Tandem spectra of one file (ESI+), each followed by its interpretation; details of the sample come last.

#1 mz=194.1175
56.0495 = 45 C3H6N+ (C8H10O2 lost)
58.0649 = 453 C3H8N+ (C8H8O2 lost)
70.9416 = 121
84.9373 = 37
88.9522 = 62
107.0488 = 305 C7H7O+ (C4H9NO lost)
111.9684 = 64
119.9605 = 34
124.9773 = 35
135.0439 = 999 C8H7O2+ (C3H9N lost)
194.1187 = 41 C11H16NO2+ (precursor)
What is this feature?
Tentatively (4-carboxyphenyl)methyl-trimethylazanium, C[N+](C)(C)Cc1ccc(C(=O)O)cc1 or a related isomer (C11H16NO2, [M]+). (p = 0.52). RT 12.7 min.
Ranked candidates for C11H16NO2 [M]+: (4-carboxyphenyl)methyl-trimethylazanium, C[N+](C)(C)Cc1ccc(C(=O)O)cc1: 0.48 | (3-carboxyphenyl)methyl-trimethylazanium, C[N+](C)(C)Cc1cccc(C(=O)O)c1: 0.06 | not listed: 0.46

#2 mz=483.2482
69.0697 = 353 C5H9+
71.0853 = 99 C5H11+
79.0540 = 74 C6H7+
81.0696 = 235 C6H9+
83.0853 = 423 C6H11+
85.1011 = 41 C6H13+
93.0697 = 108 C7H9+
95.0853 = 216 C7H11+
97.0645 = 49 C6H9O+
97.1009 = 323 C7H13+
98.9839 = 110
107.0852 = 78 C8H11+
109.1010 = 105 C8H13+
111.1165 = 103 C8H15+
121.1010 = 146 C9H13+
123.1167 = 41 C9H15+
135.1166 = 126 C10H15+
148.9973 = 547 C2H7NaO4P+
149.1324 = 72 C11H17+
155.0102 = 209
311.2581 = 999 C19H35O3+ (C4H6NaO4P lost)
335.2579 = 173 C21H35O3+ (C2H6NaO4P lost)
What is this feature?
Tentatively CCC=CCC=CCC=CCCCCCCCC(=O)OCC(O)COP(=O)(O)OCC or a related isomer (C23H41O7P, [M+Na]+). This ion alone may not settle the call. (p = 0.52). RT 13.0 min.

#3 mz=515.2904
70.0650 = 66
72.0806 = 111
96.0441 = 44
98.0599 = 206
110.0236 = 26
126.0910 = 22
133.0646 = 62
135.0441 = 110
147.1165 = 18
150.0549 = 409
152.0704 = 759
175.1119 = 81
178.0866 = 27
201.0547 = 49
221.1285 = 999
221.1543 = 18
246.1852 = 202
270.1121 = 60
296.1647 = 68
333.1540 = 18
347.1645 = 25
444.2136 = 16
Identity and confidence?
Candidate ion formulas, none certain: C32H39N2O4+ (score 0.53, explains 98%). If right, neutral C32H38N2O4, [M+H]+. Assuming C32H39N2O4+: peaks explained: 296.1647 C19H22NO2+, 270.1121 C16H16NO3+, 246.1852 C16H24NO+, 221.1285 C12H17N2O2+, 201.0547 C12H9O3+, 175.1119 C12H15O+, 152.0704 C8H10NO2+, 150.0549 C8H8NO2+, 135.0441 C8H7O2+, 133.0646 C9H9O+, 98.0599 C5H8NO+, 96.0441 C5H6NO+, 72.0806 C4H10N+, 70.0650 C4H8N+. RT 13.2 min.

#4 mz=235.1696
57.0697 = 999 C4H9+ (C11H14O2 lost)
123.0439 = 53 C7H7O2+ (C8H16 lost)
179.1066 = 268 C11H15O2+ (C4H8 lost)
235.1694 = 101 C15H23O2+ (precursor)
Which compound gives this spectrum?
Tentatively 3,5-Ditert-butyl-4-hydroxybenzaldehyde, CC(C)(C)c1cc(C=O)cc(C(C)(C)C)c1O or a related isomer (C15H22O2, [M+H]+). (p = 0.68). RT 11.7 min.
Ranked candidates for C15H22O2 [M+H]+: 3,5-Ditert-butyl-4-hydroxybenzaldehyde, CC(C)(C)c1cc(C=O)cc(C(C)(C)C)c1O: 0.46 | 3,5-Di-tert-butylsalicylaldehyde, CC(C)(C)c1cc(C=O)c(O)c(C(C)(C)C)c1: 0.06 | not listed: 0.48

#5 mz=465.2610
67.0539 = 99 C5H7+
69.0696 = 267 C5H9+
71.0852 = 61 C5H11+
73.0282 = 73 C3H5O2+
81.0695 = 137 C6H9+
83.0852 = 340 C6H11+
93.0696 = 59 C7H9+
95.0853 = 115 C7H11+
97.1009 = 224 C7H13+
98.9839 = 412 H4O4P+
107.0856 = 53 C8H11+
109.1011 = 39
111.1166 = 57 C8H15+
121.1008 = 173 C9H13+
129.0546 = 69 C6H9O3+
135.1167 = 135 C10H15+
136.9996 = 137 C3H6O4P+
149.1320 = 37
155.0102 = 999 C3H8O5P+
219.2111 = 46 C16H27+
237.2214 = 38
311.2591 = 610
What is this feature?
Best ion formula, uncertain: C22H42O8P+. (p = 0.81). RT 13.1 min.

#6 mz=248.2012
55.0177 = 52 C3H3O+ (C13H23N lost)
55.0541 = 979 C4H7+ (C12H19NO lost)
67.0540 = 64 C5H7+ (C11H19NO lost)
69.0333 = 24
70.0649 = 181 C4H8N+ (C12H18O lost)
72.0806 = 202 C4H10N+ (C12H16O lost)
79.0540 = 174 C6H7+ (C10H19NO lost)
81.0697 = 45 C6H9+ (C10H17NO lost)
83.0853 = 55 C6H11+ (C10H15NO lost)
91.0541 = 29
93.0697 = 112 C7H9+ (C9H17NO lost)
95.0490 = 53 C6H7O+ (C10H19N lost)
95.0853 = 71 C7H11+ (C9H15NO lost)
96.0807 = 28
98.0599 = 878 C5H8NO+ (C11H18 lost)
107.0490 = 999 C7H7O+ (C9H19N lost)
107.0854 = 38
121.0647 = 40 C8H9O+ (C8H17N lost)
124.0756 = 30
136.0757 = 33
137.0835 = 203 C8H11NO+•
248.2013 = 29 C16H26NO+ (precursor)
What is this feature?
Likely formula C16H25NO ([M+H]+, ion C16H26NO+). (p = 0.96). RT 12.1 min.

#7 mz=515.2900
70.0649 = 74 C4H8N+
72.0806 = 112 C4H10N+
81.0697 = 287 C6H9+
96.0441 = 40 C5H6NO+
98.0598 = 303 C5H8NO+
123.1165 = 50 C9H15+
131.0490 = 46 C9H7O+
133.0647 = 98 C9H9O+
135.0440 = 236 C8H7O2+
147.1167 = 39
150.0912 = 412 C9H12NO+
161.0593 = 42 C10H9O2+
175.1117 = 94 C12H15O+
178.0862 = 379 C10H12NO2+
201.0543 = 274 C12H9O3+
246.1852 = 227 C16H24NO+
251.0703 = 51 C16H11O3+
270.1120 = 107 C16H16NO3+
294.1120 = 95 C18H16NO3+
347.1631 = 44 C23H23O3+ (C9H16N2O lost)
416.2216 = 999 C27H30NO3+ (C5H9NO lost)
444.2165 = 143 C28H30NO4+ (C4H9N lost)
What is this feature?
Best ion formula, uncertain: C32H39N2O4+. (p = 0.70). RT 12.4 min.

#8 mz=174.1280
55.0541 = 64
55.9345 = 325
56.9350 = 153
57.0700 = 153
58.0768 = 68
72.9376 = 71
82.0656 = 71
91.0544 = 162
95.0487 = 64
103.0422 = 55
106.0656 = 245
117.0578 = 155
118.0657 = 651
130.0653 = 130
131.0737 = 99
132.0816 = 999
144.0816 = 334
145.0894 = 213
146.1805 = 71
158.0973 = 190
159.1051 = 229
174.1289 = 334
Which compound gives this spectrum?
Ion formula C12H16N+; adduct and structure open. This scan alone may not settle the call. RT 12.0 min.

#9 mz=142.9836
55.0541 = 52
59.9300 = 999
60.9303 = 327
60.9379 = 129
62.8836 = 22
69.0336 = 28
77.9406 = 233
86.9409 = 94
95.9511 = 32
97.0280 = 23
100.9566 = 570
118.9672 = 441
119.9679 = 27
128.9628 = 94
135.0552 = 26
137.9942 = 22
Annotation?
Likely inorganic or metal-containing ion. (p = 0.80). RT 13.2 min.

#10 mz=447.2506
67.0540 = 87 C5H7+
69.0696 = 236 C5H9+
71.0852 = 47 C5H11+
79.0543 = 40
81.0695 = 94 C6H9+
83.0852 = 270 C6H11+
85.1006 = 50 C6H13+
93.0695 = 67 C7H9+
95.0853 = 94 C7H11+
97.1009 = 209 C7H13+
98.9840 = 396 H4O4P+
109.1007 = 66 C8H13+
111.1169 = 46 C8H15+
121.1010 = 124 C9H13+
135.1170 = 85 C10H15+
136.9996 = 999 C3H6O4P+
151.0753 = 35
155.0102 = 659 C3H8O5P+
191.9337 = 36
193.0258 = 41 C6H10O5P+
211.0358 = 79 C6H12O6P+
311.2595 = 138
What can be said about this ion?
Best ion formula, uncertain: C22H40O7P+. This ion alone may not settle the call. (p = 0.73). RT 13.1 min.

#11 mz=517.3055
70.0650 = 163 C4H8N+
72.0806 = 401 C4H10N+
81.0698 = 49 C6H9+
98.0599 = 999 C5H8NO+
107.0492 = 59 C7H7O+
126.0913 = 80 C7H12NO+
131.0491 = 48 C9H7O+
133.0647 = 289 C9H9O+
135.0440 = 317 C8H7O2+
147.1169 = 63 C11H15+
150.0912 = 635 C9H12NO+
159.0433 = 48 C10H7O2+
175.1118 = 277 C12H15O+
178.0863 = 984 C10H12NO2+
194.1536 = 66 C12H20NO+
201.0544 = 584 C12H9O3+
220.1694 = 86 C14H22NO+
227.0697 = 82 C14H11O3+
246.1853 = 588 C16H24NO+
267.1368 = 45 C18H19O2+
272.1283 = 934 C16H18NO3+
347.1634 = 61 C23H23O3+ (C9H18N2O lost)
What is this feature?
Best ion formula, uncertain: C32H41N2O4+. (p = 0.59). RT 12.3 min.

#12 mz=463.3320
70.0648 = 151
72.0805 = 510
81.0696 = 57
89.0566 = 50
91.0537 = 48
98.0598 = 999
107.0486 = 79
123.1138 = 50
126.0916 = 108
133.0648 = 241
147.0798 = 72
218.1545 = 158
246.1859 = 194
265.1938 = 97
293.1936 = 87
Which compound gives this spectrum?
Candidate ion formulas, none certain: C30H43N2O2+ (score 0.77, explains 73%). If right, neutral C30H42N2O2, [M+H]+. Assuming C30H43N2O2+: assigned ions: 265.1938 C20H25+, 218.1545 C14H20NO+, 147.0798 C10H11O+, 133.0648 C9H9O+, 126.0916 C7H12NO+, 107.0486 C7H7O+, 98.0598 C5H8NO+, 91.0537 C7H7+, 81.0696 C6H9+, 72.0805 C4H10N+, 70.0648 C4H8N+. RT 12.3 min.

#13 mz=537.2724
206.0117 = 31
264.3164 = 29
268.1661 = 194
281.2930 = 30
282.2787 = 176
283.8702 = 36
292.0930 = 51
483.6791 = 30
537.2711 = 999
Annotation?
Candidate ion formulas, none certain: C32H38N2NaO4+ (score 0.68, explains 64%). If right, neutral C32H38N2O4, [M+Na]+. Assuming C32H38N2NaO4+: fragments: 292.0930 C16H15NNaO3+, 268.1661 C16H23NNaO+. RT 12.7 min.

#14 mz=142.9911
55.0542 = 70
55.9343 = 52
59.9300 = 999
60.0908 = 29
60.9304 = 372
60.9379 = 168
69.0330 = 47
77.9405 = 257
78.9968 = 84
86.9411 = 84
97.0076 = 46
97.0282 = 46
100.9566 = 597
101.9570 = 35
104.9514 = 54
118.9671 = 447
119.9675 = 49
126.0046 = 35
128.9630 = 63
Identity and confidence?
Likely inorganic or metal-containing ion. (p = 0.80). RT 12.3 min.

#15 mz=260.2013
55.0181 = 46 C3H3O+
55.0544 = 65 C4H7+
67.0544 = 155 C5H7+ (C12H19NO lost)
69.0700 = 461 C5H9+ (C12H17NO lost)
79.0545 = 85 C6H7+ (C11H19NO lost)
81.0702 = 170 C6H9+ (C11H17NO lost)
84.0810 = 135 C5H10N+ (C12H16O lost)
86.0967 = 192 C5H12N+ (C12H14O lost)
91.0545 = 232 C7H7+ (C10H19NO lost)
93.0704 = 54 C7H9+ (C10H17NO lost)
98.0606 = 67 C5H8NO+ (C12H18 lost)
105.0703 = 515 C8H9+ (C9H17NO lost)
107.0496 = 402 C7H7O+ (C10H19N lost)
112.0762 = 392 C6H10NO+ (C11H16 lost)
119.0495 = 56 C8H7O+ (C9H19N lost)
119.0861 = 103 C9H11+ (C8H15NO lost)
121.0656 = 46
133.0655 = 999 C9H9O+ (C8H17N lost)
140.1076 = 40 C8H14NO+ (C9H12 lost)
147.1177 = 55
151.1002 = 226
175.1131 = 46
Which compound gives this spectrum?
A weak lead: FA 12:4 amide of piperidine, C17H25NO, [M+H]+. (p = 0.77). RT 12.3 min.

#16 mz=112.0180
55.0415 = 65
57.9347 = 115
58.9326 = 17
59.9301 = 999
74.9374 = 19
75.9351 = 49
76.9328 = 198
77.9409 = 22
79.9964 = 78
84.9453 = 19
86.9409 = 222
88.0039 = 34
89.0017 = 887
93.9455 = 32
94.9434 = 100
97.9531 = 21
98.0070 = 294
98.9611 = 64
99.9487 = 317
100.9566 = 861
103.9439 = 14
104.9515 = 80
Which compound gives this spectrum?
Likely inorganic or metal-containing ion. (p = 0.80). RT 11.8 min.

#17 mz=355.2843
67.0540 = 652 C5H7+
69.0696 = 259 C5H9+
79.0540 = 164 C6H7+
81.0696 = 999 C6H9+
83.0852 = 206 C6H11+
91.0540 = 152 C7H7+
93.0696 = 269 C7H9+
95.0852 = 818 C7H11+
97.1010 = 114 C7H13+
105.0696 = 110 C8H9+
107.0854 = 183 C8H11+
109.1009 = 467 C8H13+
119.0854 = 133 C9H11+
121.1009 = 241 C9H13+
123.1166 = 201 C9H15+
133.1010 = 206 C10H13+
135.1165 = 139 C10H15+
147.1166 = 134 C11H15+
149.1323 = 125 C11H17+
161.1321 = 132 C12H17+ (C9H22O4 lost)
214.8740 = 171
308.9006 = 166
Annotation?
Likely formula C21H38O4 ([M+H]+, ion C21H39O4+). (p = 0.93). RT 12.4 min.

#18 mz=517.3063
70.0648 = 43 C4H8N+
72.0804 = 109 C4H10N+
81.0696 = 58 C6H9+
91.0538 = 36
98.0597 = 364 C5H8NO+
107.0488 = 100 C7H7O+
126.0910 = 33
133.0646 = 347 C9H9O+
135.0440 = 67 C8H7O2+
147.1171 = 46 C11H15+
150.0918 = 40 C9H12NO+
152.0705 = 43 C8H10NO2+
175.1117 = 155 C12H15O+
194.1521 = 38
201.0332 = 28
201.0546 = 999 C12H9O3+
246.1857 = 558 C16H24NO+
248.2003 = 40 C16H26NO+
272.1288 = 793
418.2391 = 40
500.7071 = 32
Identity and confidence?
Best ion formula, uncertain: C32H41N2O4+. (p = 0.59). RT 13.0 min.

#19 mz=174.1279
55.0541 = 69 C4H7+ (C8H9N lost)
55.9342 = 196
56.9347 = 121
57.0697 = 146 C4H9+ (C8H7N lost)
67.0869 = 57
71.9770 = 64
73.0281 = 64
81.0289 = 56
91.0540 = 190 C7H7+ (C5H9N lost)
98.0514 = 56
106.0650 = 273 C7H8N+ (C5H8 lost)
117.0571 = 168 C8H7N+•
118.0649 = 668 C8H8N+ (C4H8 lost)
130.0646 = 168 C9H8N+ (C3H8 lost)
131.0729 = 94
132.0805 = 999 C9H10N+ (C3H6 lost)
144.0809 = 313 C10H10N+ (C2H6 lost)
145.0884 = 285 C10H11N+•
146.0963 = 88 C10H12N+ (C2H4 lost)
158.0957 = 130 C11H12N+ (CH4 lost)
159.1043 = 238 C11H13N+•
174.1278 = 431 C12H16N+ (precursor)
Best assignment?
Likely formula C12H15N ([M+H]+, ion C12H16N+). (p = 0.78). RT 12.9 min.
Ranked candidates for C12H15N [M+H]+: 2,2,4-Trimethyl-1,2-dihydroquinoline, CC1=CC(C)(C)Nc2ccccc21: 0.44 | 2,2,3-trimethyl-1H-quinoline, CC1=Cc2ccccc2NC1(C)C: 0.06 | not listed: 0.50

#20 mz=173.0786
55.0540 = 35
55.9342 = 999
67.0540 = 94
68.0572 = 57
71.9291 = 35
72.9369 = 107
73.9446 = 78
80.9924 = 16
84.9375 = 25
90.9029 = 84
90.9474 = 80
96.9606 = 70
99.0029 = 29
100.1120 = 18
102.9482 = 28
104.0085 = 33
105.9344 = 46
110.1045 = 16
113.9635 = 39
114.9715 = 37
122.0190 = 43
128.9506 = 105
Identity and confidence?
Likely inorganic or metal-containing ion. (p = 0.80). RT 12.7 min.

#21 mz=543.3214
72.0806 = 498 C4H10N+
98.0599 = 999 C5H8NO+
105.0698 = 44 C8H9+
107.0489 = 35
126.0911 = 46 C7H12NO+
131.0491 = 99 C9H7O+
133.0648 = 140 C9H9O+
135.0440 = 431 C8H7O2+
161.0597 = 132 C10H9O2+
175.1124 = 50
185.0596 = 37
194.1540 = 75 C12H20NO+
201.0550 = 90 C12H9O3+
227.0708 = 117 C14H11O3+
246.1857 = 120 C16H24NO+
270.1862 = 43
305.1551 = 41
331.1701 = 44
345.1849 = 67 C24H25O2+ (C10H18N2O2 lost)
373.1811 = 127
401.1758 = 50
472.2490 = 98 C30H34NO4+ (C4H9N lost)
Identity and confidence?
Best ion formula, uncertain: C34H43N2O4+. (p = 0.59). RT 12.2 min.

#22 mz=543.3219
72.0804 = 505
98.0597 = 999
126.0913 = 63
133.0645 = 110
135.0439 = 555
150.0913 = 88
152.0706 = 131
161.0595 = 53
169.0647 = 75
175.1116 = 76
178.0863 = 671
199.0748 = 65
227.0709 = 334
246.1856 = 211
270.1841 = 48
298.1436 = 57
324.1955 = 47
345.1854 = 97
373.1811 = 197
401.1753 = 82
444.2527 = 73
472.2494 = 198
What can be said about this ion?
Low-mass fragments fit 152.0706 C8H10NO2+, 150.0913 C9H12NO+, 126.0913 C7H12NO+, 98.0597 C5H8NO+, 72.0804 C4H10N+. RT 13.1 min.

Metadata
Sample origin: Piper
Instrument: Orbitrap ID-X
Preparation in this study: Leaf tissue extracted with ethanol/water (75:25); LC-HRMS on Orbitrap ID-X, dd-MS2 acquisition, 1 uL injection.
Sample: extract: ethanol/water 75:25; material: leaf; method: LC-HRMS Orbitrap ID-X, dd-MS2, 1 uL injection
Dataset: Piper Plants LC-HRMS Screening
Keywords: Piper, Plants, DDA Acquisition, Alkaloids
